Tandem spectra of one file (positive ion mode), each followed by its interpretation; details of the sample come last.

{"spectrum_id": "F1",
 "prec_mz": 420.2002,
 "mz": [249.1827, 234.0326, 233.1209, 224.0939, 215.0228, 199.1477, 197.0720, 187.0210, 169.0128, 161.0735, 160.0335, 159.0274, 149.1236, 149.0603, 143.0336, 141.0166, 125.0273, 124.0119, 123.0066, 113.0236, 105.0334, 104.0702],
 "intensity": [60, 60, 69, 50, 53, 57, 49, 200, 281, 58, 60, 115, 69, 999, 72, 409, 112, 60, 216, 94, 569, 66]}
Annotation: Likely 2-[2-[2-(2-benzoyloxyethoxy)ethoxy]ethoxy]ethyl benzoate, O=C(OCCOCCOCCOCCOC(=O)c1ccccc1)c1ccccc1 (C22H26O7, [M+NH4]+). Class: Benzene and substituted derivatives. This scan alone may not settle the call. Estimated probability 0.72. Retention 6.3 min.
Fragment ions: m/z 199.1477 C15H19+ | m/z 169.0128 C7H5O5+ | m/z 159.0274 C6H7O5+ | m/z 149.0603 C9H9O2+ (piece *CCOC(=O)c1ccccc1) | m/z 143.0336 C6H7O4+ | m/z 113.0236 C5H5O3+ | m/z 105.0334 C7H5O+ benzoyl
Chance of each structure for C22H26O7 [M+NH4]+: 0.72 2-[2-[2-(2-benzoyloxyethoxy)ethoxy]ethoxy]ethyl benzoate, O=C(OCCOCCOCCOCCOC(=O)c1ccccc1)c1ccccc1 | 0.28 none of these

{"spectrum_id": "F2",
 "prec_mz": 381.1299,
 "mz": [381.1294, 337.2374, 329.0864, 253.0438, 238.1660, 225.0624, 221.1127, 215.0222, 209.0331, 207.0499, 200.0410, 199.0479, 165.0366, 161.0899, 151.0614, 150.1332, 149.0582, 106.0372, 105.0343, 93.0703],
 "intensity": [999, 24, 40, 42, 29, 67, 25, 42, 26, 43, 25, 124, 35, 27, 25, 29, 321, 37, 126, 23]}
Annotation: Tentative composition C20H22NaO6+. This scan alone may not settle the call. Retention 6.4 min.

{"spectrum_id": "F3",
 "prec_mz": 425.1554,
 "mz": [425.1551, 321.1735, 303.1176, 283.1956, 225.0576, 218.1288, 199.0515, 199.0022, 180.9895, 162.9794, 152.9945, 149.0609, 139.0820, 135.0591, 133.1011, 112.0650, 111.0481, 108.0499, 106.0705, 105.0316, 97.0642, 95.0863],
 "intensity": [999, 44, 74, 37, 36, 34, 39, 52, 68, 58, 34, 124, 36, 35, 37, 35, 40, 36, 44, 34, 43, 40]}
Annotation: Tentative composition C22H26NaO7+. This scan alone may not settle the call. Retention 6.3 min.

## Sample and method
Organism: Homo sapiens
Mass spectrometer: maXis
Study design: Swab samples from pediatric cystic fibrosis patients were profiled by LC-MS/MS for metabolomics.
Method: maXis LC-MS/MS
Clinical group: pediatric cystic fibrosis
Dataset: Pediatric CF samples
Tags: Cystic fibrosis, pediatric
